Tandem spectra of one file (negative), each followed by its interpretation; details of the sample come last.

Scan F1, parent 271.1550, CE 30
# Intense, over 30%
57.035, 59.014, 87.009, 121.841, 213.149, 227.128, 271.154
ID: Best ion formula, uncertain: C14H23O5-. The spectrum may be mixed. RT 7.7 min.
Peaks:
  m/z 57.035 C3H5O-
  m/z 59.014 C2H3O2-
  m/z 87.009 C3H3O3-
  m/z 213.149 C12H21O3- loss of C2H2O2
  m/z 227.128 C12H19O4- loss of C2H4O
  m/z 271.154 C14H23O5- (precursor)

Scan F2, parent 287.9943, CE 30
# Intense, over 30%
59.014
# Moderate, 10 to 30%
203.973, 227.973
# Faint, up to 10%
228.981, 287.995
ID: Precursor loses C2H4O2 to 227.973. Ranked ion formulas (unconfirmed): C8H8N3O5P2- (score 0.64, explains 96%); C6H11NO8PS- (score 0.30, explains 92%). Top candidate: [M-H]- of C8H9N3O5P2. If C8H8N3O5P2-: assigned ions: 227.973 C6H4N3O3P2-, 203.973 C4H4N3O3P2-, 59.014 C2H3O2-. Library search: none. RT 7.7 min.

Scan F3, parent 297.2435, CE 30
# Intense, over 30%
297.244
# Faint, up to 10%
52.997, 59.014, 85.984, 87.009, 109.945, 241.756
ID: Best ion formula, uncertain: C18H33O3-. RT 7.7 min.

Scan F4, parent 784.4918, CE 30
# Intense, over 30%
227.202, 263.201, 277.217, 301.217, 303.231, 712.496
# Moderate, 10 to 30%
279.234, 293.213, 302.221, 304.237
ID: Probably PE 40:9, C45H72NO8P, as [M-H]-. RT 7.7 min.
Peaks:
  m/z 227.202 C14H27O2-
  m/z 263.201 C17H27O2-
  m/z 277.217 C18H29O2-
  m/z 301.217 C20H29O2-

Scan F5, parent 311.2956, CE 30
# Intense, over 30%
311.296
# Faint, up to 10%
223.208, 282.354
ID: The ion is C20H39O2-. A better scan would help confirm this. The spectrum may be mixed. RT 7.7 min.

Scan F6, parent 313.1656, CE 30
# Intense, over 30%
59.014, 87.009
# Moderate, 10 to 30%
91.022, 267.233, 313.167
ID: Best ion formula, uncertain: C16H25O6-. The spectrum may be mixed. RT 7.7 min.
Peaks:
  m/z 59.014 C2H3O2-
  m/z 87.009 C3H3O3-
  m/z 313.167 C16H25O6- (precursor)

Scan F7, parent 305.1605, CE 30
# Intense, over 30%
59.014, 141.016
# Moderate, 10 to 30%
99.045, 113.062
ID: Best ion formula, uncertain: C14H25O7-. A better scan would help confirm this. The spectrum may be mixed. RT 7.7 min.
Peaks:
  m/z 59.014 C2H3O2-
  m/z 99.045 C5H7O2-

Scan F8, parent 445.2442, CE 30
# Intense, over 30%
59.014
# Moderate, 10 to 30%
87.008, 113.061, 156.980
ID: Best ion formula, uncertain: C22H37O9-. The spectrum may be mixed. RT 7.7 min.
Peaks:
  m/z 59.014 C2H3O2-
  m/z 87.008 C3H3O3-
  m/z 113.061 C6H9O2-

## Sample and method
Mass spectrometer: Thermo Orbitrap ID-X Tribrid
Study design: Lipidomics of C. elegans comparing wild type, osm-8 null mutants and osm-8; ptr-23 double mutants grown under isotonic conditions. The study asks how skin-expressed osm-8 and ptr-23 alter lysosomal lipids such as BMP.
Run type: pooled QC
Method: negative mode lipidomics, C18
Sample: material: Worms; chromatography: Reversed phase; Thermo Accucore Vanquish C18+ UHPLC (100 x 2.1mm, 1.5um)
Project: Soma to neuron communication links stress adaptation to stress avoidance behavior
